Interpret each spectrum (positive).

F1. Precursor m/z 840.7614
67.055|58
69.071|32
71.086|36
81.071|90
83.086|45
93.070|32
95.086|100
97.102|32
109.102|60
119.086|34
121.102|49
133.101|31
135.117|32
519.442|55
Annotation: Low-mass fragments fit 133.101 C10H13+, 119.086 C9H11+, 109.102 C8H13+, 97.102 C7H13+, 95.086 C7H11+, 93.070 C7H9+, 83.086 C6H11+, 81.071 C6H9+, 71.086 C5H11+, 69.071 C5H9+, 67.055 C5H7+. Formula: undetermined. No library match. The spectrum may be mixed. Retention 17.2 min. Energy setting: 27.5.

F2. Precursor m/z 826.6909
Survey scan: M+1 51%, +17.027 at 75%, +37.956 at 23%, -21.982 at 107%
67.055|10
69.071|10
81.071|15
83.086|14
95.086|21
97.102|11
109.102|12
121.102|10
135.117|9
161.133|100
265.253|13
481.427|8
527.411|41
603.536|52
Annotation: Tentative composition C52H92NO6+. Retention 17.3 min. Energy setting: 27.5.
Peaks:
67.055 C5H7+
69.071 C5H9+
81.071 C6H9+
83.086 C6H11+
95.086 C7H11+
97.102 C7H13+
109.102 C8H13+
161.133 C12H17+
265.253 C18H33O+
481.427 C30H57O4+
527.411 C34H55O4+
603.536 C39H71O4+

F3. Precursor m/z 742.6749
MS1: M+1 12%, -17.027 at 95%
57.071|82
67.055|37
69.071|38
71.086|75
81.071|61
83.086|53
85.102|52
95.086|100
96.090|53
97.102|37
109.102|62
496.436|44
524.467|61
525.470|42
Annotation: Low-mass fragments fit 109.102 C8H13+, 97.102 C7H13+, 95.086 C7H11+, 85.102 C6H13+, 83.086 C6H11+, 81.071 C6H9+, 71.086 C5H11+, 69.071 C5H9+, 67.055 C5H7+. Formula: undetermined. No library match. Retention 17.4 min. Energy setting: 27.5.

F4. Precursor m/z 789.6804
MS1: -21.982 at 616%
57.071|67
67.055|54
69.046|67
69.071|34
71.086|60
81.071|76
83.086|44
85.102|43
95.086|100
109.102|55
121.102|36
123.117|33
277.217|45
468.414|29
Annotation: Tentative composition C49H90NO6+. Retention 17.4 min. Energy setting: 27.5.

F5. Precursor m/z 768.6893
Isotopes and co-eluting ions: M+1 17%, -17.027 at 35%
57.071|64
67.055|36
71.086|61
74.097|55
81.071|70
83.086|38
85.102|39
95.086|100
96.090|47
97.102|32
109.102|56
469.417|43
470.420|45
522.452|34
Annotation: Low-mass fragments fit 109.102 C8H13+, 97.102 C7H13+, 95.086 C7H11+, 85.102 C6H13+, 83.086 C6H11+, 81.071 C6H9+, 74.097 C4H12N+, 71.086 C5H11+, 67.055 C5H7+. Formula: undetermined. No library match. Retention 17.4 min. Energy setting: 27.5.

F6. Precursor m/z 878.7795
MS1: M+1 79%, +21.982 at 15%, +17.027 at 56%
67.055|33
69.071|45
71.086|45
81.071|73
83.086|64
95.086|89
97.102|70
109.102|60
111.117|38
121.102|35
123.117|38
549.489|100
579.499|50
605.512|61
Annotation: Tentative composition C54H104NO7+. Retention 17.4 min. Energy setting: 27.5.
Peaks:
67.055 C5H7+
69.071 C5H9+
71.086 C5H11+
81.071 C6H9+
83.086 C6H11+
95.086 C7H11+
97.102 C7H13+
109.102 C8H13+
111.117 C8H15+
549.489 C35H65O4+

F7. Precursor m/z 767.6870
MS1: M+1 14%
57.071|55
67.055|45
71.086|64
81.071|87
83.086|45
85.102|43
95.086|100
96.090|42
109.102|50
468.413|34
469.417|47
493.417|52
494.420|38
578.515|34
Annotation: Tentative composition C46H91N2O6+. Another ion of the same compound would help confirm this. Retention 17.5 min. Energy setting: 27.5.
Peaks:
57.071 C4H9+
67.055 C5H7+
71.086 C5H11+
81.071 C6H9+
83.086 C6H11+
85.102 C6H13+
95.086 C7H11+
109.102 C8H13+

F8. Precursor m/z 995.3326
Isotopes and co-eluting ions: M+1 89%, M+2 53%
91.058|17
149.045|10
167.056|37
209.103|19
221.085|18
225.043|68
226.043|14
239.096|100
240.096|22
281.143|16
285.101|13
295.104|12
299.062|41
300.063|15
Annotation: Likely siloxane background ion. Retention 17.6 min. Energy setting: 27.5.

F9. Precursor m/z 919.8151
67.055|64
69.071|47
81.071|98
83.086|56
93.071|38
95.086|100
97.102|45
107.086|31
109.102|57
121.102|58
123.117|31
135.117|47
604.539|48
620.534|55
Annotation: Tentative composition C57H108NO7+. The spectrum may be mixed. Retention 17.6 min. Energy setting: 27.5.

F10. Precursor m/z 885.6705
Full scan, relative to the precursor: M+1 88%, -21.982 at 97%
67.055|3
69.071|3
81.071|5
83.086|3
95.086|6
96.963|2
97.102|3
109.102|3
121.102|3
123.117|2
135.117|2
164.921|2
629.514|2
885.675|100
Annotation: Low-mass fragments fit 109.102 C8H13+, 97.102 C7H13+, 95.086 C7H11+, 83.086 C6H11+, 81.071 C6H9+, 69.071 C5H9+, 67.055 C5H7+. Formula: undetermined. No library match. Retention 17.7 min. Energy setting: 27.5.

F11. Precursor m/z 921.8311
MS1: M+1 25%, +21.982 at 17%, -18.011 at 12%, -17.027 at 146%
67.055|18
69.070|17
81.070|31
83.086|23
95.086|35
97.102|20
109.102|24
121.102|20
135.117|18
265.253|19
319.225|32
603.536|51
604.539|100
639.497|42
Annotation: Low-mass fragments fit 109.102 C8H13+, 97.102 C7H13+, 95.086 C7H11+, 83.086 C6H11+, 81.070 C6H9+, 69.070 C5H9+, 67.055 C5H7+. Formula: undetermined. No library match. Retention 17.7 min. Energy setting: 27.5.

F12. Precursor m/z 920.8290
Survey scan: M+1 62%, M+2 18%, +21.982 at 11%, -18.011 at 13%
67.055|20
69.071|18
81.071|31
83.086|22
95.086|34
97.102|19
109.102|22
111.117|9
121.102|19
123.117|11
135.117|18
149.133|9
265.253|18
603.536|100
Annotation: Low-mass fragments fit 111.117 C8H15+, 109.102 C8H13+, 97.102 C7H13+, 95.086 C7H11+, 83.086 C6H11+, 81.071 C6H9+, 69.071 C5H9+, 67.055 C5H7+. Formula: undetermined. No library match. Retention 17.8 min. Energy setting: 27.5.

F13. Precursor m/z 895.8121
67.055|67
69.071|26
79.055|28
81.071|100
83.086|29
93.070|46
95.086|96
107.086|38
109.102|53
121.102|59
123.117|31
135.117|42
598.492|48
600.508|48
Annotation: Low-mass fragments fit 109.102 C8H13+, 107.086 C8H11+, 95.086 C7H11+, 93.070 C7H9+, 83.086 C6H11+, 81.071 C6H9+, 79.055 C6H7+, 69.071 C5H9+, 67.055 C5H7+. Formula: undetermined. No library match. The spectrum may be mixed. Retention 17.9 min. Energy setting: 27.5.

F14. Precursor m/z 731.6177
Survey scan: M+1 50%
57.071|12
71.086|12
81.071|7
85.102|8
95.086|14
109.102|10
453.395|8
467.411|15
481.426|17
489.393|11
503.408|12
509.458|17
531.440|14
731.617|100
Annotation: Tentative composition C44H84NaO6+. Retention 18.0 min. Energy setting: 27.5.
Peaks:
57.071 C4H9+
71.086 C5H11+
81.071 C6H9+
85.102 C6H13+
95.086 C7H11+
109.102 C8H13+
489.393 C29H54NaO4+
503.408 C30H56NaO4+
531.440 C32H60NaO4+
731.617 precursor

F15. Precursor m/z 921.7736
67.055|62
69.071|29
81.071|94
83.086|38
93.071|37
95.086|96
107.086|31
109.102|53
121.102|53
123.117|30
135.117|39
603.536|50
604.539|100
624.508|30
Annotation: Tentative composition C59H102NO6+. What was isolated is the M+1 isotope of that ion. The spectrum may be mixed. Retention 18.0 min. Energy setting: 27.5.

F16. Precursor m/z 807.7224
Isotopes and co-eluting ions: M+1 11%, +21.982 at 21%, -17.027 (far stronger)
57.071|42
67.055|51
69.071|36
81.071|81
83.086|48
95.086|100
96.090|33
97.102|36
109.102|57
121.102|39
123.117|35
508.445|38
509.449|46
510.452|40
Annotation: Tentative composition C49H95N2O6+. Another ion of the same compound would help confirm this. Retention 18.0 min. Energy setting: 27.5.
Peaks:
57.071 C4H9+
67.055 C5H7+
69.071 C5H9+
81.071 C6H9+
83.086 C6H11+
95.086 C7H11+
97.102 C7H13+
109.102 C8H13+

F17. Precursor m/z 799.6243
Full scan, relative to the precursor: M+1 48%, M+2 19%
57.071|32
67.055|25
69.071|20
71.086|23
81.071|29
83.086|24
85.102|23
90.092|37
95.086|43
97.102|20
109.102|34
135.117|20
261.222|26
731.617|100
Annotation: Tentative composition C48H88KO6+. Likely class: Glycerolipids. Another ion of the same compound would help confirm this. Retention 18.1 min. Energy setting: 27.5.
Peaks:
57.071 C4H9+
67.055 C5H7+
69.071 C5H9+
71.086 C5H11+
81.071 C6H9+
83.086 C6H11+
85.102 C6H13+
95.086 C7H11+
97.102 C7H13+
109.102 C8H13+
261.222 C18H29O+

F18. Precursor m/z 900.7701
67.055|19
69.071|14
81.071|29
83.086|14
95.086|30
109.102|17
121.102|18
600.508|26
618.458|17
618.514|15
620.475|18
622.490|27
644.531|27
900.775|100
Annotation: Low-mass fragments fit 109.102 C8H13+, 95.086 C7H11+, 83.086 C6H11+, 81.071 C6H9+, 69.071 C5H9+, 67.055 C5H7+. Formula: undetermined. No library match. The spectrum may be mixed. Retention 18.1 min. Energy setting: 27.5.

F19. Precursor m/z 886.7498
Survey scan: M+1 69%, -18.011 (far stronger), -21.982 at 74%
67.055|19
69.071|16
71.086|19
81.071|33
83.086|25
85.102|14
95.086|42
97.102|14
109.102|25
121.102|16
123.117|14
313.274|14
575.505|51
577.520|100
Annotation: Likely formula C55H96O7 ([M+NH4]+, ion C55H100NO7+). A better scan would help confirm this. Retention 18.1 min. Energy setting: 27.5.
Peaks:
67.055 C5H7+
69.071 C5H9+
71.086 C5H11+
81.071 C6H9+
83.086 C6H11+
85.102 C6H13+
95.086 C7H11+
97.102 C7H13+
109.102 C8H13+
313.274 C19H37O3+
575.505 C37H67O4+
577.520 C37H69O4+

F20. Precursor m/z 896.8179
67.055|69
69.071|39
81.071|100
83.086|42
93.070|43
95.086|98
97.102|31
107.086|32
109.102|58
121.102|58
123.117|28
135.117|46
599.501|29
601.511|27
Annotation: Low-mass fragments fit 109.102 C8H13+, 107.086 C8H11+, 97.102 C7H13+, 95.086 C7H11+, 93.070 C7H9+, 83.086 C6H11+, 81.071 C6H9+, 69.071 C5H9+, 67.055 C5H7+. Formula: undetermined. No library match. The spectrum may be mixed. Retention 18.1 min. Energy setting: 27.5.

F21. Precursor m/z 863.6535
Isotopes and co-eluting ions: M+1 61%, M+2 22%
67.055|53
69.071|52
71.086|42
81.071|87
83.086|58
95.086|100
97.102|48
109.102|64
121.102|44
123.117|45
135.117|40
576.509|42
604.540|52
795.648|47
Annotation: Tentative composition C53H92KO6+. Retention 18.1 min. Energy setting: 27.5.
Peaks:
67.055 C5H7+
69.071 C5H9+
71.086 C5H11+
81.071 C6H9+
83.086 C6H11+
95.086 C7H11+
97.102 C7H13+
109.102 C8H13+
604.540 C41H73K+•

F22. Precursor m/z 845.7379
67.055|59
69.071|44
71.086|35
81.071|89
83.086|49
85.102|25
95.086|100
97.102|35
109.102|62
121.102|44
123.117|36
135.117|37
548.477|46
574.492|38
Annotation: Tentative composition C52H97N2O6+. Another ion of the same compound would help confirm this. Retention 18.2 min. Energy setting: 27.5.
Peaks:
67.055 C5H7+
69.071 C5H9+
71.086 C5H11+
81.071 C6H9+
83.086 C6H11+
85.102 C6H13+
95.086 C7H11+
97.102 C7H13+
109.102 C8H13+

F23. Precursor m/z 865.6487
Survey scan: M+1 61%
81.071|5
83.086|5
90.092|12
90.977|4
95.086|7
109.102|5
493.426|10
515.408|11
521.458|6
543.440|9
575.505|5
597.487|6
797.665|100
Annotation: Low-mass fragments fit 109.102 C8H13+, 95.086 C7H11+, 90.092 C4H12NO+, 81.071 C6H9+. Formula: undetermined. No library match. Retention 18.3 min. Energy setting: 27.5.

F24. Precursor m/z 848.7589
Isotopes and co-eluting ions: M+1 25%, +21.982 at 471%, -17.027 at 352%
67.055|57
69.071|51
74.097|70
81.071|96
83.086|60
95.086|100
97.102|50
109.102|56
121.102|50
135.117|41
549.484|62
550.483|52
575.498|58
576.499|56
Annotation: Tentative composition C53H100NO6+. What was isolated is the M+2 isotope of that ion. Retention 18.4 min. Energy setting: 27.5.

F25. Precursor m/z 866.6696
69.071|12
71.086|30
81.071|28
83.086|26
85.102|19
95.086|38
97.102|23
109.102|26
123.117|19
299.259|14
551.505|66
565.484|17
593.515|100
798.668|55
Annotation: Low-mass fragments fit 109.102 C8H13+, 97.102 C7H13+, 95.086 C7H11+, 85.102 C6H13+, 83.086 C6H11+, 81.071 C6H9+, 71.086 C5H11+, 69.071 C5H9+. Formula: undetermined. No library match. The spectrum may be mixed. Retention 18.4 min. Energy setting: 27.5.

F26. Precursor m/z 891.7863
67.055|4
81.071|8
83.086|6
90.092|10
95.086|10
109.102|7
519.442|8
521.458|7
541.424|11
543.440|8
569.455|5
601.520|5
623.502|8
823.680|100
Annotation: Composition C55H104NO7+; not identified further. What was isolated is the M+1 isotope of that ion. The spectrum may be mixed. Retention 18.4 min. Energy setting: 27.5.

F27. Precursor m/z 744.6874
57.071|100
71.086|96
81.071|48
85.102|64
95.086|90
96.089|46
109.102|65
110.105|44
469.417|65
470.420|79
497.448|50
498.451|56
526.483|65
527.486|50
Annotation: Low-mass fragments fit 109.102 C8H13+, 95.086 C7H11+, 85.102 C6H13+, 81.071 C6H9+, 71.086 C5H11+. Formula: undetermined. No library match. Retention 18.6 min. Energy setting: 27.5.

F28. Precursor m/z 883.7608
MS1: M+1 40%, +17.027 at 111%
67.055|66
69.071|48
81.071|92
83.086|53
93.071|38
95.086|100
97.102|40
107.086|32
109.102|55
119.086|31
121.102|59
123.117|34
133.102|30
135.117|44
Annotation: Tentative composition C56H100NO6+. Retention 18.7 min. Energy setting: 27.5.

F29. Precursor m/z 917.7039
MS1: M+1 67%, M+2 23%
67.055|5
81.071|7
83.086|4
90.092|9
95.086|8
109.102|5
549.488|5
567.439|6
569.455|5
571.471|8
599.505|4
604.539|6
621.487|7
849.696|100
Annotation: Composition C57H98KO6+; not identified further. Another ion of the same compound would help confirm this. Retention 18.7 min. Energy setting: 27.5.

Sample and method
Organism or sample type: Homo sapiens
Instrument: Thermo Q Exactive Orbitrap
This injection: clinical group: healthy; extract: hexane phase (neutral lipids); material: adipose tissue; chromatography: Reversed phase; Thermo Accucore C18 (150 x 2.1mm,2.6um); sample source: Abdominal WAT; extraction phase: HEX
Project: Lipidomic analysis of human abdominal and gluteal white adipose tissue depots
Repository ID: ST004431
